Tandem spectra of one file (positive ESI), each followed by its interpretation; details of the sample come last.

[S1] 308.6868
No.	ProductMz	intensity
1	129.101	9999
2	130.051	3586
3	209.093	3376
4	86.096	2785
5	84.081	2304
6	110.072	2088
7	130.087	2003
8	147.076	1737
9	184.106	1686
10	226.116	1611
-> Fragments with one fitting formula: 86.096 C5H12N+, 84.081 C5H10N+. No formula scored well. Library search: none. Observed at 2.6 min.

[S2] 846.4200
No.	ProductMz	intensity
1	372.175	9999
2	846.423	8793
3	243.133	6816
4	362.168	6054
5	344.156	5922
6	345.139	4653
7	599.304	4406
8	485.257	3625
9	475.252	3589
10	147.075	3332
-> No formula scored well. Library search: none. Observed at 3.0 min.

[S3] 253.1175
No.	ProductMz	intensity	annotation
1	120.078	9999
2	103.054	4550	C8H7+
3	121.085	1460	C5H13O3+
4	102.045	1102
5	136.058	1076
6	137.072	623
7	210.102	598
8	144.081	589	C10H10N+
9	151.057	564
10	146.063	521
-> [M+H]+ of C12H16N2O4; probably H-Phe-Ser-OH, NC(Cc1ccccc1)C(=O)NC(CO)C(=O)O or a near isomer. Class: Carboxylic acids and derivatives. Observed at 1.8 min.
Structure candidates for C12H16N2O4 [M+H]+, most likely first: H-Phe-Ser-OH, NC(Cc1ccccc1)C(=O)NC(CO)C(=O)O 71%; something else 29%

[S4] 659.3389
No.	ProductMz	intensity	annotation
1	169.096	9999	C8H13N2O2+
2	268.165	5590	C13H22N3O3+
3	215.139	4460	C10H19N2O3+
4	129.101	4270	C6H13N2O+
5	159.088	3142
6	141.101	3037	C7H13N2O+
7	110.072	2973
8	249.122	2795	C13H17N2O3+
9	86.097	2727	C5H12N+
10	544.275	2639	C27H38N5O7+
-> Likely formula C32H46N6O9 ([M+H]+, ion C32H47N6O9+). Observed at 3.8 min.
Structure candidates for C32H46N6O9 [M+H]+, most likely first: CC(NC(=O)C1CCCN1C(=O)C(Cc1ccccc1)NC(=O)C(N)CCC(=O)O)C(=O)NC(C(=O)N1CCCC1C(=O)O)C(C)C (in silico) 22%; something else 78%

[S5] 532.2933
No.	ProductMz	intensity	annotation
1	478.259	9999	C26H40NO5S+
2	126.021	9330	C2H8NO3S+
3	496.272	8583	C26H42NO6S+
4	480.273	5244
5	462.267	4746
6	479.258	3950
7	355.259	2851	C24H35O2+
8	335.239	2744
9	253.195	2683
10	337.248	2639	C24H33O+
-> Ion formula probably C26H46NO8S+. Class: Steroids and steroid derivatives. Observed at 4.4 min.
Structure candidates for C26H45NO8S [M+H]+, most likely first: CC(CCC(=O)NCCS(=O)(=O)O)C1CCC2(O)C3C(O)CC4CC(O)CC(O)C4(C)C3CCC12C 15%; CC(CCC(=O)NCCS(=O)(=O)O)C1CCC2C3C(O)CC4C(O)C(O)CCC4(C)C3CC(O)C12C 15%; CCC12CCC(O)CC1C(O)C(O)C1C3CCC(C(C)CCC(=O)NCCS(=O)(=O)O)C3C(O)CC12 9%; CC(CC(O)C(=O)NCCS(=O)(=O)O)C1CC(O)C2C3C(O)CC4CC(O)CCC4(C)C3CCC12C 3%; something else 58%

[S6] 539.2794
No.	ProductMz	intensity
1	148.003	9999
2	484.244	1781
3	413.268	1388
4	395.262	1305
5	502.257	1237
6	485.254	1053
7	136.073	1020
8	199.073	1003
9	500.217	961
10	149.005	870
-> Ion formula probably C26H45NNaO7S+. What was isolated is the M+1 isotope of that ion. Observed at 4.7 min.

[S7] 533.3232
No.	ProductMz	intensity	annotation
1	126.021	9999	C2H8NO3S+
2	462.266	7348	C26H40NO4S+
3	337.249	6982
4	480.277	4060	C26H42NO5S+
5	355.263	3833
6	518.226	3630
7	173.132	3283	C13H17+
8	319.241	2849
9	208.065	2715
10	159.115	2600	C12H15+
-> [M+NH4]+ of C26H45NO7S; probably taurohyocholic acid, CC(CCC(=O)NCCS(=O)(=O)O)C1CCC2C3C(O)C(O)C4CC(O)CCC4(C)C3CCC12C or a near isomer. Class: Steroids and steroid derivatives. Observed at 4.1 min.
Structure candidates for C26H45NO7S [M+NH4]+, most likely first: taurohyocholic acid, CC(CCC(=O)NCCS(=O)(=O)O)C1CCC2C3C(O)C(O)C4CC(O)CCC4(C)C3CCC12C 40%; CC(CCC(=O)NCCS(=O)(=O)O)C1CCC2C3(O)CCC4CC(O)CCC4(C)C3CC(O)C12C 13%; CC(CCC(=O)NCCS(=O)(=O)O)C1CCC2C3C(O)CC4CC(O)CCC4(C)C3(O)CCC12C 6%; CC(CCC(=O)NCCS(=O)(=O)O)C1CCC2(O)C3C(O)CC4CC(O)CCC4(C)C3CCC12C 6%; something else 35%

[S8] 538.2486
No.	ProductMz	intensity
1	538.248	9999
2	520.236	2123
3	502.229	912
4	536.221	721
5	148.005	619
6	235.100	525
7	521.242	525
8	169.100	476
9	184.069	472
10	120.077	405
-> Neutral losses: H2O to 520.236, 2 H2O to 502.229. No formula scored well. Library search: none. Observed at 5.0 min.

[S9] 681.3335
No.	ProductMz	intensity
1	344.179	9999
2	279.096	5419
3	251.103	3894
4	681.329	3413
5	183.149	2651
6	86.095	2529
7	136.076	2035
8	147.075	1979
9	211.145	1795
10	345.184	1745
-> Fragments with one fitting formula: 86.095 C5H12N+. No formula scored well. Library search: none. Observed at 3.4 min.

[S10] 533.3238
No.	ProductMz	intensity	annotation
1	126.023	9999	C2H8NO3S+
2	337.253	4936
3	518.218	3186
4	355.257	3020	C19H35N2O4+
5	462.266	2558	C26H40NO4S+
6	480.277	2391	C26H42NO5S+
7	208.062	2337	C7H14NO4S+
8	159.117	2137	C12H15+
9	147.114	1930
10	189.127	1810	C13H17O+
-> Likely formula C26H45NO7S ([M+NH4]+, ion C26H49N2O7S+). Class: Steroids and steroid derivatives. Observed at 4.2 min.
Structure candidates for C26H45NO7S [M+NH4]+, most likely first: taurohyocholic acid, CC(CCC(=O)NCCS(=O)(=O)O)C1CCC2C3C(O)C(O)C4CC(O)CCC4(C)C3CCC12C 27%; CC(CCC(=O)NCCS(=O)(=O)O)C1CCC2C3(O)CCC4CC(O)CCC4(C)C3CC(O)C12C 5%; CC(CCC(=O)NCCS(=O)(=O)O)C1CCC2(O)C3C(O)CC4CC(O)CCC4(C)C3CCC12C 4%; something else 64%

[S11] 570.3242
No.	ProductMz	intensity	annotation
1	197.129	9999	C10H17N2O2+
2	169.134	8393	C9H17N2O+
3	261.116	3962
4	147.076	2580	C5H11N2O3+
5	198.132	2118
6	215.140	1921
7	244.089	1921
8	198.088	1676
9	229.113	1634	C5H17N4O6+
10	129.102	1522	C6H13N2O+
-> Likely formula C25H43N7O8 ([M+H]+, ion C25H44N7O8+). Class: Polypeptides. A better scan would help confirm this. Observed at 2.7 min.

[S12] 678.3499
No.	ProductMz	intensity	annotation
1	462.263	9999
2	337.251	4868
3	463.269	3159
4	126.020	1512	C2H8NO3S+
5	480.273	1267
6	464.264	1088
7	481.274	921
8	227.142	812	C16H19O+
9	338.255	717
10	129.102	649
-> [M+H]+ of C32H55NO12S; a weak lead is CC(CCC(=O)NCCS(=O)(=O)O)C1CCC2C3C(O)CC4CC(OC5OC(CO)C(O)C(O)C5O)CCC4(C)C3CC(O)C12C or something close to it. Observed at 4.4 min.
Structure candidates for C32H55NO12S [M+H]+, most likely first: CC(CCC(=O)NCCS(=O)(=O)O)C1CCC2C3C(O)CC4CC(OC5OC(CO)C(O)C(O)C5O)CCC4(C)C3CC(O)C12C 43%; something else 57%

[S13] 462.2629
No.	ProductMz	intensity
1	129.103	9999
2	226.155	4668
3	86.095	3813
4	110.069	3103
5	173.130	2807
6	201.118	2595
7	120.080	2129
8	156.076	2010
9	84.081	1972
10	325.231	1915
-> Fragments with one fitting formula: 86.095 C5H12N+, 84.081 C5H10N+. No formula scored well. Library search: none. Observed at 3.7 min.

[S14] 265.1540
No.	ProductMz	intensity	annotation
1	120.081	9999	C8H10N+
2	103.053	6303	C8H7+
3	121.086	1391
4	91.053	1329	C7H7+
5	84.080	1235	C5H10N+
6	129.102	853	C6H13N2O+
7	104.056	832
8	102.052	659
9	110.071	617
10	132.079	539	C9H10N+
-> [M+H]+ of C14H20N2O3; a weak lead is Phenylalanylvaline, CC(C)C(NC(=O)C(N)Cc1ccccc1)C(=O)O or something close to it. Class: Carboxylic acids and derivatives. Observed at 2.7 min.
Structure candidates for C14H20N2O3 [M+H]+, most likely first: Phenylalanylvaline, CC(C)C(NC(=O)C(N)Cc1ccccc1)C(=O)O 63%; something else 37%

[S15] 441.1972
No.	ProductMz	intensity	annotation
1	177.053	9999	C10H9O3+ feruloyl acylium
2	145.026	3972
3	178.056	1085
4	149.060	746	C9H9O2+ (*C=Cc1ccc(O)c(OC)c1)
5	197.101	596	C7H17O6+
6	226.117	590
7	229.124	477
8	86.092	471
9	296.188	471
10	149.013	458
-> Likely Diferuloyl putrescine, COc1cc(C=CC(=O)NCCCCNC(=O)C=Cc2ccc(O)c(OC)c2)ccc1O (C24H28N2O6, [M+H]+). Class: Cinnamic acids and derivatives. Observed at 4.5 min.
Structure candidates for C24H28N2O6 [M+H]+, most likely first: Diferuloyl putrescine, COc1cc(C=CC(=O)NCCCCNC(=O)C=Cc2ccc(O)c(OC)c2)ccc1O 81%; something else 19%

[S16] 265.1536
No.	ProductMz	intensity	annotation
1	120.081	9999	C8H10N+
2	103.054	5649	C8H7+
3	110.072	1048
4	121.084	871
5	84.082	669	C5H10N+
6	104.059	645
7	136.073	617
8	176.130	565
9	118.065	415	C8H8N+
10	195.103	391
-> [M+H]+ of C14H20N2O3; a weak lead is Phenylalanylvaline, CC(C)C(NC(=O)C(N)Cc1ccccc1)C(=O)O or something close to it. Class: Carboxylic acids and derivatives. Observed at 2.7 min.
Structure candidates for C14H20N2O3 [M+H]+, most likely first: Phenylalanylvaline, CC(C)C(NC(=O)C(N)Cc1ccccc1)C(=O)O 63%; something else 37%

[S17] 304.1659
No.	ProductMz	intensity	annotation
1	132.081	9999	C9H10N+
2	159.091	8197	C10H11N2+
3	144.081	4575	C10H10N+
4	130.065	3889	C9H8N+
5	142.066	3047
6	160.094	2084
7	170.058	2084	C11H8NO+
8	115.052	2020	C9H7+
9	117.056	1835	C5H9O3+
10	143.071	1800	C7H11O3+
-> [M+H]+ of C16H21N3O3; a weak lead is tryptophylvaline, CC(C)C(NC(=O)C(N)Cc1c[nH]c2ccccc12)C(=O)O or something close to it. Class: Carboxylic acids and derivatives. Observed at 3.1 min.
Structure candidates for C16H21N3O3 [M+H]+, most likely first: tryptophylvaline, CC(C)C(NC(=O)C(N)Cc1c[nH]c2ccccc12)C(=O)O 68%; something else 32%

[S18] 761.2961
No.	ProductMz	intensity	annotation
1	299.135	9999
2	475.169	2047
3	476.172	1269
4	300.144	1018	C14H22NO6+
5	129.103	654	C6H13N2O+
6	101.072	610	C4H9N2O+
7	215.141	543	C15H19O+
8	317.192	447
9	258.093	442
10	257.122	414
-> Ion formula probably C39H45N4O12+. A better scan would help confirm this. Observed at 5.4 min.
Structure candidates for C39H44N4O12 [M+H]+, most likely first: Bilirubin glucuronide, C=CC1=C(C)C(=Cc2[nH]c(Cc3[nH]c(C=C4NC(=O)C(C)=C4C=C)c(C)c3CCC(=O)O)c(CCC(=O)OC3OC(C(=O)O)C(O)C(O)C3O)c2C)NC1=O 15%; mono(glucosyluronic acid)bilirubin, C=CC1=C(C)C(=Cc2[nH]c(Cc3[nH]c(C=C4NC(=O)C(C)=C4C=C)c(C)c3CCC(=O)OC3OC(C(=O)O)C(O)C(O)C3O)c(CCC(=O)O)c2C)NC1=O 8%; C=CC1=C(C)C(=Cc2[nH]c(Cc3[nH]c(C=C4NC(=O)C(C)=C4C=C)c(C)c3CCC(=O)O)c(CCC(=O)OC3C(O)OC(C(=O)O)C(O)C3O)c2C)NC1=O 5%; C=CC1=C(C)C(=CC2=NC(Cc3[nH]c(C=C4NC(=O)C(C)=C4C=C)c(C)c3CCC(=O)OC3OC(C(=O)O)C(O)C(O)C3O)C(CCC(=O)O)=C2C)NC1=O 5%; something else 67%

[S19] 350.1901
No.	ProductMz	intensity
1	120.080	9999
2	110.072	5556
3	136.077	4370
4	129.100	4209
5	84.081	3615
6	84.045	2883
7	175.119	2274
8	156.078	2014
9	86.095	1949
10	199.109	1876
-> Fragments with one fitting formula: 86.095 C5H12N+, 84.081 C5H10N+, 84.045 C4H6NO+. No formula scored well. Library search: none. Observed at 3.2 min.

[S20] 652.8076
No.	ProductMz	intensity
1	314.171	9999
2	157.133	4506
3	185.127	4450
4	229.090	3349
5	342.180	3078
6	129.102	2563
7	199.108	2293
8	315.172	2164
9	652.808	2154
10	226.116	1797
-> No formula scored well. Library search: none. Observed at 3.2 min.

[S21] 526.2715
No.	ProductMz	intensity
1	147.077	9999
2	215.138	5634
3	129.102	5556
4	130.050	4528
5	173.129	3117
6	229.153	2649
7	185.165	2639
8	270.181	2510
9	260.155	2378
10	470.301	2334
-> No formula scored well. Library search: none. Observed at 3.3 min.

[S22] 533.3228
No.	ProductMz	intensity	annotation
1	126.021	9999	C2H8NO3S+
2	462.262	5219
3	355.260	3859
4	335.236	3545
5	337.248	3423
6	480.277	3386	C26H42NO5S+
7	478.258	2839
8	338.249	2394
9	481.281	2386
10	208.061	2242
-> Likely formula C26H45NO7S ([M+NH4]+, ion C26H49N2O7S+). Class: Steroids and steroid derivatives. A better scan would help confirm this. Observed at 4.3 min.
Structure candidates for C26H45NO7S [M+NH4]+, most likely first: taurohyocholic acid, CC(CCC(=O)NCCS(=O)(=O)O)C1CCC2C3C(O)C(O)C4CC(O)CCC4(C)C3CCC12C 24%; CC(CCC(=O)NCCS(=O)(=O)O)C1CCC2C3(O)CCC4CC(O)CCC4(C)C3CC(O)C12C 5%; CC(CCC(=O)NCCS(=O)(=O)O)C1CCC2(O)C3C(O)CC4CC(O)CCC4(C)C3CCC12C 4%; something else 67%

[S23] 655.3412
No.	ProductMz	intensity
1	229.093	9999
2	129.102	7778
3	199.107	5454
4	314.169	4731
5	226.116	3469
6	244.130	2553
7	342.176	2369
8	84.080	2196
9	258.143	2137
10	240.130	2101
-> Fragments with one fitting formula: 84.080 C5H10N+. No formula scored well. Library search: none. Observed at 3.2 min.

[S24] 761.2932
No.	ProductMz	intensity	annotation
1	299.137	9999	C17H19N2O3+
2	475.168	2783
3	476.162	1300
4	300.144	1294	C14H22NO6+
5	129.101	1212	C6H13N2O+
6	184.073	934
7	201.121	562	C9H17N2O3+
8	501.207	543
9	316.180	530	C21H22N3+
10	331.139	511
-> Ion formula probably C39H45N4O12+. A better scan would help confirm this. Observed at 5.6 min.
Structure candidates for C39H44N4O12 [M+H]+, most likely first: Bilirubin glucuronide, C=CC1=C(C)C(=Cc2[nH]c(Cc3[nH]c(C=C4NC(=O)C(C)=C4C=C)c(C)c3CCC(=O)O)c(CCC(=O)OC3OC(C(=O)O)C(O)C(O)C3O)c2C)NC1=O 13%; mono(glucosyluronic acid)bilirubin, C=CC1=C(C)C(=Cc2[nH]c(Cc3[nH]c(C=C4NC(=O)C(C)=C4C=C)c(C)c3CCC(=O)OC3OC(C(=O)O)C(O)C(O)C3O)c(CCC(=O)O)c2C)NC1=O 7%; C=CC1=C(C)C(=CC2=NC(Cc3[nH]c(C=C4NC(=O)C(C)=C4C=C)c(C)c3CCC(=O)OC3OC(C(=O)O)C(O)C(O)C3O)C(CCC(=O)O)=C2C)NC1=O 4%; C=CC1=C(C)C(=Cc2[nH]c(Cc3[nH]c(C=C4NC(=O)C(C)=C4C=C)c(C)c3CCC(=O)O)c(CCC(=O)OC3C(O)OC(C(=O)O)C(O)C3O)c2C)NC1=O 4%; something else 72%

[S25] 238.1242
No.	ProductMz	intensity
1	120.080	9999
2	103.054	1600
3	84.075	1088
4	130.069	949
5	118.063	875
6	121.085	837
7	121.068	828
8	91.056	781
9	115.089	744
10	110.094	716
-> Fragments with one fitting formula: 103.054 C8H7+. Ranked ion formulas (unconfirmed): C13H20NOS+ 0.45. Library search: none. Observed at 1.4 min.

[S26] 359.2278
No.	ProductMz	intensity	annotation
1	200.139	9999	C9H18N3O2+
2	86.095	6440	C5H12N+
3	129.102	6220	C6H13N2O+
4	120.080	5258	C8H10N+
5	143.116	4902	C7H15N2O+
6	141.102	4182	C7H13N2O+
7	189.121	3933	C8H17N2O3+
8	201.122	3513	C9H17N2O3+
9	183.113	3213	C9H15N2O2+
10	217.131	3078	C13H17N2O+
-> Ion formula probably C16H31N4O5+. This spectrum alone may not be enough to confirm it. Observed at 3.3 min.

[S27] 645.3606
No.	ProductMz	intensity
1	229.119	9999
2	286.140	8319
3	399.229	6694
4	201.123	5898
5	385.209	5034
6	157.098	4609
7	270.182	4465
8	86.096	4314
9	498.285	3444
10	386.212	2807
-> Fragments with one fitting formula: 86.096 C5H12N+. No formula scored well. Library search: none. Observed at 3.4 min.

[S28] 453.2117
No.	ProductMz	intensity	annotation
1	215.138	9999	C10H19N2O3+
2	177.102	6035	C10H13N2O+
3	205.096	4597	C11H13N2O2+
4	120.080	4140	C8H10N+
5	255.147	3154	C16H19N2O+
6	136.075	2124	C8H10NO+
7	343.203	1736
8	86.096	1633	C5H12N+
9	129.100	1534
10	269.112	1522	C12H17N2O5+
-> Ion formula probably C24H29N4O5+. A better scan would help confirm this. Observed at 2.9 min.

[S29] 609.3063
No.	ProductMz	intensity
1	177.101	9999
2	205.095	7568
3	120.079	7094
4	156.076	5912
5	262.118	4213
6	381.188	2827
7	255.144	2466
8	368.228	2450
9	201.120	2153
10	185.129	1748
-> No formula scored well. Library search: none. Observed at 4.0 min.

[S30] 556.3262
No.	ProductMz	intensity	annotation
1	377.284	9999
2	253.192	6093	C19H25+
3	367.297	5478
4	269.187	4201	C19H25O+
5	161.129	4179
6	395.294	4128
7	159.116	4057	C12H15+
8	502.292	3984	C29H44NO4S+
9	349.283	3811
10	136.075	3789	C8H10NO+
-> Likely formula C29H49NO7S ([M+H]+, ion C29H50NO7S+). Observed at 4.9 min.
Structure candidates for C29H49NO7S [M+H]+, most likely first: CC(=CCCC(C)C1CCC2C3C(O)C(O)C4CC(O)CCC4(C)C3CCC12C)C(=O)NCCS(=O)(=O)O (in silico) 7%; CC(CCCC(C)C1CCC2C3C(=O)CC4CC(O)CCC4(C)C3CC(O)C12C)C(=O)NCCS(=O)(=O)O (in silico) 3%; something else 90%

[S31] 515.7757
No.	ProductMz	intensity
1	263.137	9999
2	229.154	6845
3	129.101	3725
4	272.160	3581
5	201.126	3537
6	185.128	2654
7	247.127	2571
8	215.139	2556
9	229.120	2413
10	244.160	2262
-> No formula scored well. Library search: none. Observed at 3.3 min.

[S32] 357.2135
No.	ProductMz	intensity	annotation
1	244.165	9999	C11H22N3O3+
2	159.112	7299	C7H15N2O2+
3	129.102	4658	C6H13N2O+
4	187.108	2837	C8H15N2O3+
5	147.113	2790	C6H15N2O2+
6	136.078	2356
7	143.117	2298	C7H15N2O+
8	116.069	2189	C5H10NO2+
9	197.125	2088
10	110.073	2055
-> Ion formula probably C16H29N4O5+. This spectrum alone may not be enough to confirm it. Observed at 2.8 min.

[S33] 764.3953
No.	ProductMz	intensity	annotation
1	403.195	9999
2	284.140	5624
3	404.196	3405
4	256.145	3215	C15H18N3O+
5	566.257	3193
6	199.143	3032	C10H19N2O2+
7	306.144	2430
8	261.117	2041
9	136.076	1966	C8H10NO+
10	385.189	1680
-> [M+H]+ of C39H53N7O9; probably CC(C)C(N)C(=O)NC(C(=O)NC(Cc1ccc(O)cc1)C(=O)N1CCCC1C(=O)NC(Cc1c[nH]c2ccccc12)C(=O)NC(C(=O)O)C(C)O)C(C)C or a near isomer. Class: Polypeptides. Observed at 4.1 min.
Structure candidates for C39H53N7O9 [M+H]+, most likely first: CC(C)C(N)C(=O)NC(C(=O)NC(Cc1ccc(O)cc1)C(=O)N1CCCC1C(=O)NC(Cc1c[nH]c2ccccc12)C(=O)NC(C(=O)O)C(C)O)C(C)C 71%; something else 29%

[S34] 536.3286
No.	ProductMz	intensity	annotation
1	184.070	9999
2	104.106	3659	C5H14NO+
3	148.005	1487
4	462.273	1220
5	337.246	1191	C17H38O4P+
6	338.244	1067
7	177.057	1011
8	124.992	982
9	185.071	944
10	481.282	925
-> Ion formula probably C26H51NO8P+. A better scan would help confirm this. Observed at 5.5 min.

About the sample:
Organism or sample type: Mus musculus
Mass spectrometer: maXis
Sample: health: healthy; method: C18 reverse phase, ESI positive, maXis Impact HD; material: stomach; treatment: gavage of phenylalanocholic, leucocholic and tyrosocholic acid mix; background: antibiotic treated (ampicillin, vancomycin, neomycin, metronidazole); extract: methanol-water (7:3)
Dataset: Antibiotic Mice All Tissue
Tags: Antibiotics, Bile Acids, Mice tissue
MassIVE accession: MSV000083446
